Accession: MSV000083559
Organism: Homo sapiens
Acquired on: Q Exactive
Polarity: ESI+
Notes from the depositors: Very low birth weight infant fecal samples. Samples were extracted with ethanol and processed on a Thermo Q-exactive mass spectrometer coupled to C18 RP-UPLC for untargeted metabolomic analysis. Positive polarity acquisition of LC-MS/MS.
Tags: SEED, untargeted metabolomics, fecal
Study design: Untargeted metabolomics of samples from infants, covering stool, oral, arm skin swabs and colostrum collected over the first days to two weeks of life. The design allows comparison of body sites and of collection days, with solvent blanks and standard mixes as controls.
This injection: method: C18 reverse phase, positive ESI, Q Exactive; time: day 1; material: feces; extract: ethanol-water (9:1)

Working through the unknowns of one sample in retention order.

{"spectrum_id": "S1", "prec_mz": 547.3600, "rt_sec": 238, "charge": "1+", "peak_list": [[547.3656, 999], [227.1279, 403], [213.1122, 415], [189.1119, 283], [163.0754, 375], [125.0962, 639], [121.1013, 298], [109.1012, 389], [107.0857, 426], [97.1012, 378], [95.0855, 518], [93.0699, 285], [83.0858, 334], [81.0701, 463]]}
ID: By mass alone: 109.1012 C8H13+, 107.0857 C8H11+, 97.1012 C7H13+, 95.0855 C7H11+, 93.0699 C7H9+, 83.0858 C6H11+, 81.0701 C6H9+. Candidate ion formulas, none certain: C32H51O7+ 0.27. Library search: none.

{"spectrum_id": "S2", "prec_mz": 483.3332, "rt_sec": 239, "charge": "1+", "peak_list": [[466.3250, 250], [465.3212, 777, "C27H45O6+ loss of H2O"], [448.3132, 331], [447.3091, 999, "C27H43O5+ loss of 2 H2O"], [429.3004, 622, "C27H41O4+ loss of 3 H2O"], [401.3057, 272, "C26H41O3+ loss of CH6O4"], [180.9895, 277], [125.0962, 536, "C8H13O+"], [123.0805, 697, "C8H11O+"], [107.0856, 287, "C8H11+"], [97.1013, 361, "C7H13+"], [95.0856, 433, "C7H11+"], [93.0700, 257, "C7H9+"], [81.0701, 295, "C6H9+"]]}
ID: Ion formula probably C27H47O7+. This scan alone may not settle the call. (p = 0.84)

{"spectrum_id": "S3", "prec_mz": 385.3426, "rt_sec": 239, "charge": "1+", "peak_list": [[385.3427, 195, "C22H45N2O3+ precursor"], [322.3102, 80, "C21H40NO+ loss of CH5NO2"], [147.1127, 64, "C6H15N2O2+"], [130.0863, 113, "C6H12NO2+"], [121.1012, 33], [109.1012, 41, "C8H13+"], [107.0855, 37], [95.0856, 54, "C7H11+"], [93.0699, 58, "C7H9+"], [87.0442, 40], [85.0842, 47], [84.0809, 999, "C5H10N+"], [81.0700, 42, "C6H9+"], [57.0704, 40]]}
ID: Ion C22H45N2O3+, likely [M+H]+ of C22H44N2O3; structure open. Class: Carboxylic acids and derivatives. (p = 0.93).
Structure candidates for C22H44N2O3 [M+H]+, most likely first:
2-amino-6-(hexadecanoylamino)hexanoic acid, CCCCCCCCCCCCCCCC(=O)NCCCCC(N)C(=O)O (18%)
Lys-C16:0, CCCCCCCCCCCCCCCC(=O)NC(CCCCN)C(=O)O (12%)
something else (70%)

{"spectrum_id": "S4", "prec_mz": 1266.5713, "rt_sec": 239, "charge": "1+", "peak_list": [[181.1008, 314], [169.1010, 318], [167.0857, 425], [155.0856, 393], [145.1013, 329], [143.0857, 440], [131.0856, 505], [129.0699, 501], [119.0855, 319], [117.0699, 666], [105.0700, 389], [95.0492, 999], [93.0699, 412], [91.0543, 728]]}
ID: By mass alone: 169.1010 C13H13+, 155.0856 C12H11+, 145.1013 C11H13+, 143.0857 C11H11+, 131.0856 C10H11+, 129.0699 C10H9+, 119.0855 C9H11+, 117.0699 C9H9+, 105.0700 C8H9+, 93.0699 C7H9+, 91.0543 C7H7+. Often a marker: 91.0543 (benzyl or tropylium); isomers are possible. Formula: undetermined. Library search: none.

{"spectrum_id": "S5", "prec_mz": 365.2310, "rt_sec": 240, "charge": "1+", "peak_list": [[365.2299, 999, "C21H33O5+ precursor"], [267.1590, 378, "C15H23O4+ loss of C6H10O"], [249.1483, 208, "C15H21O3+"], [210.1206, 199], [209.1172, 296, "C12H17O3+"], [179.0105, 282], [151.0966, 366, "C6H15O4+"], [138.0551, 223], [133.0859, 249], [109.1013, 185, "C8H13+"], [95.0856, 287, "C7H11+"], [89.0598, 344], [81.0701, 215, "C6H9+"], [69.0702, 191, "C5H9+"]]}
ID: Composition C21H33O5+; not identified further. This scan alone may not settle the call. (p = 0.91)

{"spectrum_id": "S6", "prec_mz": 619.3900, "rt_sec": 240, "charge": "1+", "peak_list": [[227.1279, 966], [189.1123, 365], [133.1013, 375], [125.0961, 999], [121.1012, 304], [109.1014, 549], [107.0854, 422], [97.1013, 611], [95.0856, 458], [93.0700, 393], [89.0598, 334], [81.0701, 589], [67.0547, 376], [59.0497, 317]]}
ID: Ion formula probably C31H56NO11+. The selected precursor is its M+1 isotope peak. (p = 0.52)

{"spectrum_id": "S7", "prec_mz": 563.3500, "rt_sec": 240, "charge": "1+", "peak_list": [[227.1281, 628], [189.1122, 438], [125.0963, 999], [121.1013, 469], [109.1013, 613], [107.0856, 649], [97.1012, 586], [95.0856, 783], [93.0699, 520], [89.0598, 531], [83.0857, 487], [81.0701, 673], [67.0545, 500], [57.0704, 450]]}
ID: By mass alone: 109.1013 C8H13+, 107.0856 C8H11+, 97.1012 C7H13+, 95.0856 C7H11+, 93.0699 C7H9+, 89.0598 C4H9O2+, 83.0857 C6H11+, 81.0701 C6H9+, 67.0545 C5H7+, 57.0704 C4H9+. Often a marker: 89.0598 (polyethylene glycol unit); isomers are possible. Formula: undetermined. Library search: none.

{"spectrum_id": "S8", "prec_mz": 395.2812, "rt_sec": 240, "charge": "1+", "peak_list": [[395.2788, 999, "C23H39O5+ precursor"], [149.0599, 431, "C9H9O2+"], [133.0860, 236], [127.1117, 158, "C8H15O+"], [125.0962, 203, "C8H13O+"], [109.1012, 167, "C8H13+"], [107.0856, 177, "C8H11+"], [95.0857, 198, "C7H11+"], [93.0699, 163, "C7H9+"], [89.0598, 370], [85.1014, 187, "C6H13+"], [81.0700, 178, "C6H9+"], [71.0859, 185, "C5H11+"], [57.0704, 165, "C4H9+"]]}
ID: Ion formula probably C23H39O5+. This scan alone may not settle the call. (p = 0.80)

{"spectrum_id": "S9", "prec_mz": 361.2700, "rt_sec": 241, "charge": "1+", "peak_list": [[177.0911, 624, "C11H13O2+"], [169.1226, 226, "C10H17O2+"], [163.0755, 298, "C10H11O2+"], [149.1326, 283, "C11H17+"], [149.0599, 999, "C9H9O2+"], [125.0962, 412, "C8H13O+"], [121.1013, 321], [109.1013, 364, "C8H13+"], [107.0856, 374, "C8H11+"], [95.0856, 514, "C7H11+"], [93.0700, 250, "C7H9+"], [85.0650, 269, "C5H9O+"], [81.0701, 271, "C6H9+"], [69.0702, 276, "C5H9+"]]}
ID: Ion formula probably C18H37N2O5+. This ion alone may not settle the call. (p = 0.65)

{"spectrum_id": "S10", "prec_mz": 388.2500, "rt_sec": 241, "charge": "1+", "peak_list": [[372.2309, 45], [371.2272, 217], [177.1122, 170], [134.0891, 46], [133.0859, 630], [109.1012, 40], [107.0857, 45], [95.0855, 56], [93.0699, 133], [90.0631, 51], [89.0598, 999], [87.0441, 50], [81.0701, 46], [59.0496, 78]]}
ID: Candidate ion formulas, none certain: C20H38NO4S+ 0.78. Assuming C20H38NO4S+: assigned ions: 371.2272 C20H35O4S+, 109.1012 C8H13+, 107.0857 C8H11+, 95.0855 C7H11+, 93.0699 C7H9+, 87.0441 C4H7O2+, 81.0701 C6H9+, 59.0496 C3H7O+. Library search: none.

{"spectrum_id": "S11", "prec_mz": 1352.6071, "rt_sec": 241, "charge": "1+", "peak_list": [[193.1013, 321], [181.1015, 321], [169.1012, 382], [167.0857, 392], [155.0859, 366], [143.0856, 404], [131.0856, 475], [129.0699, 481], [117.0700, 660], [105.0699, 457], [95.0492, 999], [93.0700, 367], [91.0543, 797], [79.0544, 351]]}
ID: By mass alone: 169.1012 C13H13+, 155.0859 C12H11+, 143.0856 C11H11+, 131.0856 C10H11+, 129.0699 C10H9+, 117.0700 C9H9+, 105.0699 C8H9+, 93.0700 C7H9+, 91.0543 C7H7+, 79.0544 C6H7+. Often a marker: 91.0543 (benzyl or tropylium); isomers are possible. Formula: undetermined. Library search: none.

{"spectrum_id": "S12", "prec_mz": 572.3780, "rt_sec": 242, "charge": "1+", "peak_list": [[313.2731, 999, "C19H37O3+"], [209.1537, 195, "C13H21O2+"], [155.0105, 250], [127.1118, 212, "C8H15O+"], [125.0962, 190, "C8H13O+"], [123.0805, 150, "C8H11O+"], [109.1013, 376, "C8H13+"], [107.0855, 171, "C8H11+"], [95.0856, 190, "C7H11+"], [89.0598, 162, "C4H9O2+"], [81.0701, 173, "C6H9+"], [71.0859, 164, "C5H11+"], [59.0496, 496, "C3H7O+"], [57.0704, 200, "C4H9+"]]}
ID: Ion formula probably C30H54NO9+. This ion alone may not settle the call. (p = 0.68)

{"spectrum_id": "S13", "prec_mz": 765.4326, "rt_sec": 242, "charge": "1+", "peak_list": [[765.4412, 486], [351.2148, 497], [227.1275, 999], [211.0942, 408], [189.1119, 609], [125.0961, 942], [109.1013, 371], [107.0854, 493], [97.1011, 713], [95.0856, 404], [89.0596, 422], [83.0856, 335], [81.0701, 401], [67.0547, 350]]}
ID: By mass alone: 109.1013 C8H13+, 107.0854 C8H11+, 97.1011 C7H13+, 95.0856 C7H11+, 89.0596 C4H9O2+, 83.0856 C6H11+, 81.0701 C6H9+, 67.0547 C5H7+. Often a marker: 89.0596 (polyethylene glycol unit); isomers are possible. Formula: undetermined. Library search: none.

{"spectrum_id": "S14", "prec_mz": 332.1492, "rt_sec": 242, "charge": "1+", "peak_list": [[279.2314, 22], [150.0631, 101], [149.0598, 999, "C9H9O2+"], [105.0335, 83, "C7H5O+"], [95.0855, 25]]}
ID: Tentatively Diethylene glycol dibenzoate, O=C(OCCOCCOC(=O)c1ccccc1)c1ccccc1 (C18H18O5, [M+NH4]+). Class: Benzene and substituted derivatives. (p = 0.69).
Structure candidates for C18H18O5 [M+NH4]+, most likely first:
Diethylene glycol dibenzoate, O=C(OCCOCCOC(=O)c1ccccc1)c1ccccc1 (69%)
something else (31%)

{"spectrum_id": "S15", "prec_mz": 760.4829, "rt_sec": 243, "charge": "1+", "peak_list": [[415.2327, 266, "C21H35O8+"], [399.2381, 150, "C21H35O7+"], [397.2223, 153, "C21H33O7+"], [391.2462, 134, "C23H35O5+"], [293.2105, 267, "C18H29O3+"], [275.2001, 150, "C18H27O2+"], [227.1280, 999, "C12H19O4+"], [193.1222, 135, "C12H17O2+"], [189.1122, 386, "C9H17O4+"], [125.0961, 546, "C8H13O+"], [109.1013, 138, "C8H13+"], [107.0856, 149, "C8H11+"], [97.1012, 346, "C7H13+"], [83.0857, 147, "C6H11+"]]}
ID: Ion C39H70NO13+, likely [M+NH4]+ of C39H66O13; structure open. (p = 0.87)
